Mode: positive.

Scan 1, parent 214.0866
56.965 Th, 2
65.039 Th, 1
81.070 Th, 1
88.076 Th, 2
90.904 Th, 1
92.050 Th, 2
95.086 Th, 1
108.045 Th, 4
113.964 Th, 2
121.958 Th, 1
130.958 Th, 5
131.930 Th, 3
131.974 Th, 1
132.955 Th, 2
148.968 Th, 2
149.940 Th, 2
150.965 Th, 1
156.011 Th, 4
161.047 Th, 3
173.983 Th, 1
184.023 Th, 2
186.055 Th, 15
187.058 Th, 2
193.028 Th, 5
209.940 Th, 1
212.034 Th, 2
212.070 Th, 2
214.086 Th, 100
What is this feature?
Best ion formula, uncertain: C13H12NO2+. Eluted at 30 s.

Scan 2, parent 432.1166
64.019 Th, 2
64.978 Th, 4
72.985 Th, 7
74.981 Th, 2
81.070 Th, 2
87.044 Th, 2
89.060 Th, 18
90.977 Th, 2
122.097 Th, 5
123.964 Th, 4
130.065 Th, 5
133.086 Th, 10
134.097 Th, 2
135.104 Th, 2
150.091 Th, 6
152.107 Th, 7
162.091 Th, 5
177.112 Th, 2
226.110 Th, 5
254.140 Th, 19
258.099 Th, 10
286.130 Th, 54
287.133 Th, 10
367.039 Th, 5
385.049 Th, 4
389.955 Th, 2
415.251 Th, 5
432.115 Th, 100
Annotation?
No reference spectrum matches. Formula candidates: C17H23ClN3O8+ (85% of fragment height). By mass alone: 130.065 C9H8N+, 122.097 C8H12N+, 89.060 C4H9O2+. Commonly read as 89.060 (polyethylene glycol unit), though other structures fit. Eluted at 30 s.

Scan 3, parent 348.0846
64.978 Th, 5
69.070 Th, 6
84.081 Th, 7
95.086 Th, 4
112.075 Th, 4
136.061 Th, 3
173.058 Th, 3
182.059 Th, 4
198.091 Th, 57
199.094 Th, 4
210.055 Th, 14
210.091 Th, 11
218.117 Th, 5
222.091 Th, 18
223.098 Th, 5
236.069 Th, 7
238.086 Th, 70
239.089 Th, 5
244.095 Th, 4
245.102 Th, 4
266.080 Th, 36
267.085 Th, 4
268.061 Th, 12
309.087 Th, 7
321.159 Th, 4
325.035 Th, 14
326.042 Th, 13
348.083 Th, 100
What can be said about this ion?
Best ion formula, uncertain: C18H15NNaO5+. Estimated probability 0.51. Eluted at 31 s.
Assigned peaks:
m/z 69.070 C5H9+
m/z 112.075 C6H10NO+
m/z 173.058 C9H10NaO2+
m/z 198.091 C13H12NO+
m/z 210.055 C13H8NO2+
m/z 210.091 C14H12NO+
m/z 222.091 C15H12NO+
m/z 236.069 C13H11NNaO2+
m/z 266.080 C14H13NNaO3+ (C4H2O2 lost)
m/z 268.061 C15H10NO4+ (C3H5NaO lost)
m/z 348.083 C18H15NNaO5+ (precursor)

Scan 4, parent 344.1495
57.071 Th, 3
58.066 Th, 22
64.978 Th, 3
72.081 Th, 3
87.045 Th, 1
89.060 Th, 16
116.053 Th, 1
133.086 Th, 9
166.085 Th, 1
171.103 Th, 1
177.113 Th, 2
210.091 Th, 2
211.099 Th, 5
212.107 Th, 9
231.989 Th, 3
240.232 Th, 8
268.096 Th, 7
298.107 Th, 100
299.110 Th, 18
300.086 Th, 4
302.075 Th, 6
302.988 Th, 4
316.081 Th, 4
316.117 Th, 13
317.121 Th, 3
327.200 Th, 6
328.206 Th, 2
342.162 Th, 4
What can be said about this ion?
Best ion formula, uncertain: C19H22NO5+. This spectrum alone may not be enough to confirm it. Eluted at 31 s.

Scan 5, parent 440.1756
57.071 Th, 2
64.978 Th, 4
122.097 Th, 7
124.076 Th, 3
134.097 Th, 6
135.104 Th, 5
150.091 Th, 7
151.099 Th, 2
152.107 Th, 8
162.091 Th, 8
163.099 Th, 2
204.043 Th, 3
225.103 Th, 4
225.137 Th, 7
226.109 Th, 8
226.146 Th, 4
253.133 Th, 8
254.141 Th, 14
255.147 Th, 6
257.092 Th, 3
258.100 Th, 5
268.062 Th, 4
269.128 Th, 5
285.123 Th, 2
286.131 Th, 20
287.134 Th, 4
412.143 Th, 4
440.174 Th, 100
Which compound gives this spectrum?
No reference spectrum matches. Formula: undetermined. By mass alone: 134.097 C9H12N+, 124.076 C7H10NO+, 122.097 C8H12N+, 57.071 C4H9+. Eluted at 31 s.

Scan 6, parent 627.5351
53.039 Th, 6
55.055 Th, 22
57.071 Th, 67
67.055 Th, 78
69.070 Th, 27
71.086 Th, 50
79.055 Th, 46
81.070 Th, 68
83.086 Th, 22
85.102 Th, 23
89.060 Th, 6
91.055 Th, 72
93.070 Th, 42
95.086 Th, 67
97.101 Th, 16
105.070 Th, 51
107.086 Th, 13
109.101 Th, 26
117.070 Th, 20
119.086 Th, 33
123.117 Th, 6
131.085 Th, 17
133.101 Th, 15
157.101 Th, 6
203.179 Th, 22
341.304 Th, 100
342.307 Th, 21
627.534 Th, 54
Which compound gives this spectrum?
Best ion formula, uncertain: C41H71O4+. Estimated probability 0.51. Eluted at 31 s.
Assigned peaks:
m/z 53.039 C4H5+
m/z 55.055 C4H7+
m/z 57.071 C4H9+
m/z 67.055 C5H7+
m/z 69.070 C5H9+
m/z 71.086 C5H11+
m/z 79.055 C6H7+
m/z 81.070 C6H9+
m/z 83.086 C6H11+
m/z 85.102 C6H13+
m/z 91.055 C7H7+
m/z 93.070 C7H9+
m/z 95.086 C7H11+
m/z 97.101 C7H13+
m/z 105.070 C8H9+
m/z 107.086 C8H11+
m/z 109.101 C8H13+
m/z 117.070 C9H9+
m/z 119.086 C9H11+
m/z 123.117 C9H15+
m/z 131.085 C10H11+
m/z 133.101 C10H13+
m/z 157.101 C12H13+
m/z 203.179 C15H23+
m/z 627.534 C41H71O4+ (precursor)

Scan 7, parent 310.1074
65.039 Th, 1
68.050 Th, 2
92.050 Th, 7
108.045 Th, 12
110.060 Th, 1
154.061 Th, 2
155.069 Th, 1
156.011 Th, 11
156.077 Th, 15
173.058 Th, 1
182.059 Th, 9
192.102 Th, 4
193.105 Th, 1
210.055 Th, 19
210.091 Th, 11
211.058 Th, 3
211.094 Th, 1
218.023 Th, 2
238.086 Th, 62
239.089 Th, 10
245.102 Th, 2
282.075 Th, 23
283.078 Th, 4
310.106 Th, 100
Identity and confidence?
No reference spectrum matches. Formula candidates: C10H20N3O6S+ (74% of fragment height). Neutral losses: C2H4 to 282.075. By mass alone: 156.077 C6H10N3O2+, 108.045 C6H6NO+, 92.050 C6H6N+. Eluted at 31 s.

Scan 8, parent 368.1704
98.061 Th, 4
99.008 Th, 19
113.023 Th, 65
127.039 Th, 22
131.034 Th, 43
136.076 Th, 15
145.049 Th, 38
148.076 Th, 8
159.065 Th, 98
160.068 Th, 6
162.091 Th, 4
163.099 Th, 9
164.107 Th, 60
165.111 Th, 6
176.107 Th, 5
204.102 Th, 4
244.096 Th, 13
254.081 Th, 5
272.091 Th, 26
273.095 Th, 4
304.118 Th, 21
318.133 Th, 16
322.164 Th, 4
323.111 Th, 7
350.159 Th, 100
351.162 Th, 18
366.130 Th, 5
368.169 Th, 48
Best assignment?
Best ion formula, uncertain: C18H26NO7+. Estimated probability 0.87. Eluted at 32 s.
Assigned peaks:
m/z 99.008 C4H3O3+
m/z 113.023 C5H5O3+
m/z 127.039 C6H7O3+
m/z 131.034 C5H7O4+
m/z 136.076 C8H10NO+
m/z 145.049 C6H9O4+
m/z 148.076 C9H10NO+
m/z 159.065 C7H11O4+
m/z 164.107 C10H14NO+
m/z 176.107 C11H14NO+
m/z 204.102 C12H14NO2+
m/z 304.118 C16H18NO5+ (C2H8O2 lost)
m/z 318.133 C17H20NO5+ (CH6O2 lost)
m/z 368.169 C18H26NO7+ (precursor)

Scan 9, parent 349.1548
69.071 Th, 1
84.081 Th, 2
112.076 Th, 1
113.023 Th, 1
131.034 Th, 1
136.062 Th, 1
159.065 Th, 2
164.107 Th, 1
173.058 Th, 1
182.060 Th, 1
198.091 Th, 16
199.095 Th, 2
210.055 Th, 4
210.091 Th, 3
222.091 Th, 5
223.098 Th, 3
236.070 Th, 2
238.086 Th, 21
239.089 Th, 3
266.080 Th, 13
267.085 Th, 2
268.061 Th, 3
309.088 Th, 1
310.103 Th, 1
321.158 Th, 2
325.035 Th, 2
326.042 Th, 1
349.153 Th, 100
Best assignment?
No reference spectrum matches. Formula: undetermined. By mass alone: 113.023 C5H5O3+, 84.081 C5H10N+, 69.071 C5H9+. Eluted at 32 s.

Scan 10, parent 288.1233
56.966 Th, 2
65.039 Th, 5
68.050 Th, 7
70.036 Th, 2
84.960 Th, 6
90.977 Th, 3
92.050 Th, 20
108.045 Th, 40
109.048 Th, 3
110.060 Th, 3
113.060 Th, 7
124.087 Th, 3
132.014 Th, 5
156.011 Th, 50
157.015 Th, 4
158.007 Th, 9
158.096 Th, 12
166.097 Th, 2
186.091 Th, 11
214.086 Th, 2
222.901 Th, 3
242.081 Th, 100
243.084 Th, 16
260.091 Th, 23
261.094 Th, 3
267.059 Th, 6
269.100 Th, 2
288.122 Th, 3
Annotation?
C16H18NO4+; most likely C16H17NO4 as [M+H]+. No structure assigned. Eluted at 32 s.

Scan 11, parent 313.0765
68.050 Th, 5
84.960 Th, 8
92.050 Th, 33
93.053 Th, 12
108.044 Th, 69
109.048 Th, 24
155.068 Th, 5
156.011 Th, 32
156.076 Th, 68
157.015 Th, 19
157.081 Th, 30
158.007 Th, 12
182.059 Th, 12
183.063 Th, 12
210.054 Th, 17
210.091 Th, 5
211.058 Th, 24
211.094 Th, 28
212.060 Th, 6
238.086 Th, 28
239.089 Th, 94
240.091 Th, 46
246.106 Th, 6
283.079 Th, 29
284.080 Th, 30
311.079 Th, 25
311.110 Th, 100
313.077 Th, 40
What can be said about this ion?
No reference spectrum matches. Formula: undetermined. By mass alone: 156.076 C6H10N3O2+, 108.044 C6H6NO+, 92.050 C6H6N+, 68.050 C4H6N+. Eluted at 33 s.

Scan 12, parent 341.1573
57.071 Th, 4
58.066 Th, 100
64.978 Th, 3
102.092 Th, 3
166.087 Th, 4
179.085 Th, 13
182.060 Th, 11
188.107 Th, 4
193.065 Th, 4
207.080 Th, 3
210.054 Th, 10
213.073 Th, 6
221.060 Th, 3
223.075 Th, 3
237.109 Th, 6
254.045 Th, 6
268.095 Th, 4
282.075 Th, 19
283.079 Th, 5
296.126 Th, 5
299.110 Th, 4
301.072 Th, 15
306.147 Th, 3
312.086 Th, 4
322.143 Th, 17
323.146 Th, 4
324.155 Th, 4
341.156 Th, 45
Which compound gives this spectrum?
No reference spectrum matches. Formula: undetermined. By mass alone: 58.066 C3H8N+. Eluted at 34 s.

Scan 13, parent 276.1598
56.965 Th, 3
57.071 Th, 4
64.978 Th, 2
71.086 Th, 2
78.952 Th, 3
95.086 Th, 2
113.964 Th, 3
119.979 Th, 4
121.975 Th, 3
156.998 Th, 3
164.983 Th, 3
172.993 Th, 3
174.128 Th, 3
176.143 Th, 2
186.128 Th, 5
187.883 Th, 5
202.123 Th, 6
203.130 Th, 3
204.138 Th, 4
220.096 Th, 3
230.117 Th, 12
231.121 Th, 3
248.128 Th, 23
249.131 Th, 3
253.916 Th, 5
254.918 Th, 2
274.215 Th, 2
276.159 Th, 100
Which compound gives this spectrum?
C16H22NO3+; most likely C16H21NO3 as [M+H]+. No structure assigned. Eluted at 34 s.

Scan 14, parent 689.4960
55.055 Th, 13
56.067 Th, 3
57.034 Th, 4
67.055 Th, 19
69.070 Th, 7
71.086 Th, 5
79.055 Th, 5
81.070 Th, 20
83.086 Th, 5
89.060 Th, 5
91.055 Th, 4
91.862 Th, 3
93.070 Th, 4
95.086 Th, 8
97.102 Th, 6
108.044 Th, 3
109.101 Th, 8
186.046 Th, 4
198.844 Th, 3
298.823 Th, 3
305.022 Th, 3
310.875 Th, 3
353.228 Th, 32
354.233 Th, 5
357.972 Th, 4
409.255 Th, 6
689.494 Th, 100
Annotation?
Best ion formula, uncertain: C39H70NaO8+. This spectrum alone may not be enough to confirm it. Estimated probability 0.63. Eluted at 34 s.
Assigned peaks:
m/z 55.055 C4H7+
m/z 57.034 C3H5O+
m/z 67.055 C5H7+
m/z 69.070 C5H9+
m/z 71.086 C5H11+
m/z 79.055 C6H7+
m/z 81.070 C6H9+
m/z 83.086 C6H11+
m/z 91.055 C7H7+
m/z 93.070 C7H9+
m/z 95.086 C7H11+
m/z 97.102 C7H13+
m/z 109.101 C8H13+
m/z 353.228 C27H29+
m/z 409.255 C21H38NaO6+
m/z 689.494 C39H70NaO8+ (precursor)

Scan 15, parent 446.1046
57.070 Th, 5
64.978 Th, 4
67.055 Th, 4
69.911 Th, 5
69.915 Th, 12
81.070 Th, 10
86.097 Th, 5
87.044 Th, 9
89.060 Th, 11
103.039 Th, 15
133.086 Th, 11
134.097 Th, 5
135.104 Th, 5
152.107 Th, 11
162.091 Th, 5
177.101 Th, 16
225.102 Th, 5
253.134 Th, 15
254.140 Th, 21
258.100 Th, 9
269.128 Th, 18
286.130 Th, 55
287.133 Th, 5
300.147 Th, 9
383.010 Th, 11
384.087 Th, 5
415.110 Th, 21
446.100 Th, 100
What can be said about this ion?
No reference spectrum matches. Formula: undetermined. By mass alone: 134.097 C9H12N+, 103.039 C4H7O3+, 89.060 C4H9O2+, 87.044 C4H7O2+, 86.097 C5H12N+, 81.070 C6H9+, 67.055 C5H7+, 57.070 C4H9+. Commonly read as 89.060 (polyethylene glycol unit), though other structures fit. Eluted at 35 s.

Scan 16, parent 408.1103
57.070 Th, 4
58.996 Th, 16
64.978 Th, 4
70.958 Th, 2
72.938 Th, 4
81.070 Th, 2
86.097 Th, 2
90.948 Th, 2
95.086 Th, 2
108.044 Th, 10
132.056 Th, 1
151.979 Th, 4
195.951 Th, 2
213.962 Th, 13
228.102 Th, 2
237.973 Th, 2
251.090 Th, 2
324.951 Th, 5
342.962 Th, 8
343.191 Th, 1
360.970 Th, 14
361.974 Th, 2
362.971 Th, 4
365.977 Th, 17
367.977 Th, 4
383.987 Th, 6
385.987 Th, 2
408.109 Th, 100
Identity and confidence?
Best ion formula, uncertain: C18H19N5NaO3S+. This ion alone may not settle the call. Eluted at 35 s.

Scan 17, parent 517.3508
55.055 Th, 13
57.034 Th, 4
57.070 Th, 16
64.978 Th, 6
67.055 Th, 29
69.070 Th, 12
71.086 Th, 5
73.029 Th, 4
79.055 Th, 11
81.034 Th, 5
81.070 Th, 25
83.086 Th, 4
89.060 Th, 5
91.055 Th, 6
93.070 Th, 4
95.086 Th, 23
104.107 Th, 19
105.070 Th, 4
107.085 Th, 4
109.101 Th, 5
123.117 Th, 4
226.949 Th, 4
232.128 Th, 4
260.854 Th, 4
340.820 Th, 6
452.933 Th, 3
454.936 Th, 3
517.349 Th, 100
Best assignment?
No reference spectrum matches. Formula: undetermined. By mass alone: 123.117 C9H15+, 109.101 C8H13+, 107.085 C8H11+, 105.070 C8H9+, 104.107 C5H14NO+, 95.086 C7H11+, 93.070 C7H9+, 91.055 C7H7+, 89.060 C4H9O2+, 83.086 C6H11+, 81.070 C6H9+, 81.034 C5H5O+, 79.055 C6H7+, 73.029 C3H5O2+, 71.086 C5H11+, 69.070 C5H9+, 67.055 C5H7+, 57.070 C4H9+, 57.034 C3H5O+, 55.055 C4H7+. Commonly read as 104.107 (choline), 91.055 (benzyl or tropylium), 89.060 (polyethylene glycol unit), though other structures fit. Eluted at 36 s.

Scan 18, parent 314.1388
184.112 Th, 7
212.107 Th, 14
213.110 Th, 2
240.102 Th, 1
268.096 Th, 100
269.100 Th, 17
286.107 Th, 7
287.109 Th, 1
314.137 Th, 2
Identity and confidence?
The ion is C18H20NO4+. Eluted at 37 s.

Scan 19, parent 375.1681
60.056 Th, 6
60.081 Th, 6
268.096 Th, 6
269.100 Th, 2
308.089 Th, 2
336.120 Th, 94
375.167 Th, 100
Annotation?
Best ion formula, uncertain: C21H24N2NaO3+. This ion alone may not settle the call. Eluted at 37 s.

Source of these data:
Mass spectrometer: Q Exactive Plus
Sample metadata: run type: standard; method: C8 reverse phase, positive mode ddMS2, Q Exactive Plus
Title: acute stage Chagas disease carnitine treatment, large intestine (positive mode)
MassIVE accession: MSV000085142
